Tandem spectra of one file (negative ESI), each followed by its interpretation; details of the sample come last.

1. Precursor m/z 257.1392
51.003 23
87.009 47 C3H3O3-
87.046 21 C4H7O2-
153.093 61 C9H13O2-
195.101 26
211.781 23
213.113 27 C11H17O4- (loss of C2H4O)
257.140 100 C13H21O5- (precursor)
Call: Ion formula probably C13H21O5-. (p = 0.87) The spectrum may be mixed. It comes off at 4.3 min. Energy setting: 30.

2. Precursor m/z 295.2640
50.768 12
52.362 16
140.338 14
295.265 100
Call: Ion formula probably C19H35O2-. A better scan would help confirm this. It comes off at 4.3 min. Energy setting: 30.

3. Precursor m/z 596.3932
91.827 8
131.770 9
136.380 9
234.557 9
297.280 100 C19H37O2-
522.356 54 C26H53NO7P- (loss of C3H6O2)
Call: Tentatively the lipid LPC 19:0 (C27H56NO7P, [M+CH3COO]-). A better scan would help confirm this. (p = 0.59). It comes off at 4.3 min. Energy setting: 30.

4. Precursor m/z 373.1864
59.014 100 C2H3O2-
59.287 16
67.345 15
72.424 15
87.009 29 C3H3O3-
88.525 14
100.752 14
108.991 16
Call: The ion is C18H29O8-. A better scan would help confirm this. (p = 0.94). It comes off at 4.4 min. Energy setting: 30.

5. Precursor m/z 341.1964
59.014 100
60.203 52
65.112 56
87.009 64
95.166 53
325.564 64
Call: The ion is C18H29O6-. The spectrum may be mixed. It comes off at 4.4 min. Energy setting: 30.

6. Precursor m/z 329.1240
59.014 100 C2H3O2-
87.008 25 C3H3O3-
129.854 20
143.071 40 C7H11O3-
Call: Ion formula probably C15H21O8-. A better scan would help confirm this. (p = 0.88) The spectrum may be mixed. It comes off at 4.4 min. Energy setting: 30.

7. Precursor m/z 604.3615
141.056 40 C7H9O3-
224.774 19
283.265 100 C18H35O2-
457.690 20
604.355 28 C30H55NO9P- (precursor)
Call: Ion formula probably C30H55NO9P-. It comes off at 4.3 min. Energy setting: 30.

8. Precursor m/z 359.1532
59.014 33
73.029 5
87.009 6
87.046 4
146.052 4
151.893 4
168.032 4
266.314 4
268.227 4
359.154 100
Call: Formula candidates: C17H27O6S-, score 0.27. The spectrum may be mixed. It comes off at 4.4 min. Energy setting: 30.

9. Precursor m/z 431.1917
52.072 18
57.035 32 C3H5O-
59.014 100 C2H3O2-
71.938 17
87.009 42 C3H3O3-
149.986 17
255.233 22
290.133 17
360.259 18
Call: Ion formula probably C20H31O10-. (p = 0.73) The spectrum may be mixed. It comes off at 4.4 min. Energy setting: 30.

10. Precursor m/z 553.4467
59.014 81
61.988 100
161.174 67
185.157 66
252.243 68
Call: Ion formula probably C33H61O6-. A better scan would help confirm this. Some main peaks are unassigned, so the spectrum may be mixed. It comes off at 4.4 min. Energy setting: 30.

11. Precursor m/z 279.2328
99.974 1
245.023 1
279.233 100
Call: Ion formula probably C18H31O2-. A better scan would help confirm this. It comes off at 4.4 min. Energy setting: 30.

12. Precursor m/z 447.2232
59.014 100 C2H3O2-
87.009 54 C3H3O3-
99.247 31
173.726 31
267.234 68 C17H31O2-
281.633 41
Call: The ion is C21H35O10-. A better scan would help confirm this. (p = 0.95). It comes off at 4.4 min. Energy setting: 30.

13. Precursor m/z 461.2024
57.035 28 C3H5O-
59.014 100 C2H3O2-
97.066 27 C6H9O-
113.061 25 C6H9O2-
152.987 20
283.885 22
Call: The ion is C21H33O11-. A better scan would help confirm this. (p = 0.97) The spectrum may be mixed. It comes off at 4.4 min. Energy setting: 30.

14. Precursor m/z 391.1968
59.014 100 C2H3O2-
113.061 17 C6H9O2-
178.075 16
197.947 20
Call: Ion formula probably C18H31O9-. (p = 0.72) The spectrum may be mixed. It comes off at 4.4 min. Energy setting: 30.

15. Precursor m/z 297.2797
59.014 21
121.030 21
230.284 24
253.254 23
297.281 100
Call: Ion formula probably C19H37O2-. The spectrum may be mixed. It comes off at 4.3 min. Energy setting: 30.

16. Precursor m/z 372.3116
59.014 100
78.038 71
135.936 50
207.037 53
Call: The ion is C21H42NO4-. Some main peaks are unassigned, so the spectrum may be mixed. The spectrum may be mixed. It comes off at 4.4 min. Energy setting: 30.

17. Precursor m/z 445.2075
59.014 100 C2H3O2-
98.011 25
136.958 30
260.716 27
282.131 25
Call: The ion is C21H33O10-. A better scan would help confirm this. (p = 0.96) The spectrum may be mixed. It comes off at 4.4 min. Energy setting: 30.

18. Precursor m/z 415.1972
59.014 100 C2H3O2-
Call: The ion is C20H31O9-. (p = 0.94) The spectrum may be mixed. It comes off at 4.4 min. Energy setting: 30.

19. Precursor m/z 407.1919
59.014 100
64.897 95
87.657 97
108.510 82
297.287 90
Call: The ion is C18H31O10-. Some main peaks are unassigned, so the spectrum may be mixed. It comes off at 4.4 min. Energy setting: 30.

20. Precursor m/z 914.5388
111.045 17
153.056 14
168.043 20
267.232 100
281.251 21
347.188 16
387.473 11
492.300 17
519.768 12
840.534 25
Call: Unknown. It comes off at 4.4 min. Energy setting: 30.

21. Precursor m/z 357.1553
57.035 39 C3H5O-
59.014 100 C2H3O2-
87.009 77 C3H3O3-
143.071 33 C7H11O3-
192.936 35
Call: Ion formula probably C17H25O8-. (p = 0.55) The spectrum may be mixed. It comes off at 4.3 min. Energy setting: 30.

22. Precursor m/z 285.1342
53.068 40
59.014 100 C2H3O2-
62.004 31
87.009 36 C3H3O3-
167.135 30
Call: Ion formula probably C14H21O6-. (p = 0.86) The spectrum may be mixed. It comes off at 4.3 min. Energy setting: 30.

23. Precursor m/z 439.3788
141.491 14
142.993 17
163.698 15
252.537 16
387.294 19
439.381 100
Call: The ion is C27H51O4-. A better scan would help confirm this. The spectrum may be mixed. It comes off at 4.4 min. Energy setting: 30.

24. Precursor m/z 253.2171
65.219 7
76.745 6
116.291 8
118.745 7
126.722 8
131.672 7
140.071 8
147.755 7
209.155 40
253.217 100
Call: The ion is C16H29O2-. A better scan would help confirm this. It comes off at 4.3 min. Energy setting: 30.

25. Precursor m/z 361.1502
53.045 20
59.014 100 C2H3O2-
99.046 20 C5H7O2-
126.835 19
279.234 62
361.151 87 C16H25O9- (precursor)
Call: Ion formula probably C16H25O9-. (p = 0.65) The spectrum may be mixed. It comes off at 4.4 min. Energy setting: 30.

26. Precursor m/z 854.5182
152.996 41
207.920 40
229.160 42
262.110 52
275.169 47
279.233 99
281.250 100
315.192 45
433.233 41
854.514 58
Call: Ion formula probably C45H77NO12P-. It comes off at 4.4 min. Energy setting: 30.

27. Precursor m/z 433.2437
57.035 24 C3H5O-
59.014 100 C2H3O2-
87.009 27 C3H3O3-
143.071 23 C7H11O3-
373.223 23 C19H33O7- (loss of C2H4O2)
Call: Ion formula probably C21H37O9-. (p = 0.76) The spectrum may be mixed. It comes off at 4.4 min. Energy setting: 30.

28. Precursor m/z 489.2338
59.014 100 C2H3O2-
59.903 45
87.009 86 C3H3O3-
103.078 44
Call: Ion formula probably C23H37O11-. This ion alone may not settle the call. (p = 0.70) The spectrum may be mixed. It comes off at 4.4 min. Energy setting: 30.

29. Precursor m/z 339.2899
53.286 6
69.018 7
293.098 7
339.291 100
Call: Ion formula probably C21H39O3-. A better scan would help confirm this. It comes off at 4.3 min. Energy setting: 30.

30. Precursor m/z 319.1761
59.014 100 C2H3O2-
107.217 25
Call: The ion is C15H27O7-. A better scan would help confirm this. (p = 0.96). It comes off at 4.4 min. Energy setting: 30.

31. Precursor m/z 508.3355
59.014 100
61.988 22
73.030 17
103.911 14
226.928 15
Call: Ion formula probably C29H47O7-. The selected precursor is its M+1 isotope peak. (p = 0.76). It comes off at 4.4 min. Energy setting: 30.

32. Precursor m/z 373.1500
59.014 100 C2H3O2-
87.009 37 C3H3O3-
99.046 20
113.061 21 C6H9O2-
143.072 30 C7H11O3-
300.262 16
Call: Ion formula probably C17H25O9-. A better scan would help confirm this. (p = 0.89) The spectrum may be mixed. It comes off at 4.4 min. Energy setting: 30.

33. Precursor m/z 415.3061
59.014 100 C2H3O2-
Call: The ion is C23H43O6-. (p = 0.99). It comes off at 4.4 min. Energy setting: 30.

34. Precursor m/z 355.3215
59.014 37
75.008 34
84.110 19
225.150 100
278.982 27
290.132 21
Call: Not annotated. The spectrum may be mixed. It comes off at 4.4 min. Energy setting: 30.

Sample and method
Species: Caenorhabditis elegans
Mass spectrometer: Thermo Orbitrap ID-X Tribrid
Method: negative mode lipidomics, C18
Genotype: wild type
Material: whole worms (day 1 adults)
Time: day 1 adult
Medium: NGM plates with OP50, 51 mM NaCl
Run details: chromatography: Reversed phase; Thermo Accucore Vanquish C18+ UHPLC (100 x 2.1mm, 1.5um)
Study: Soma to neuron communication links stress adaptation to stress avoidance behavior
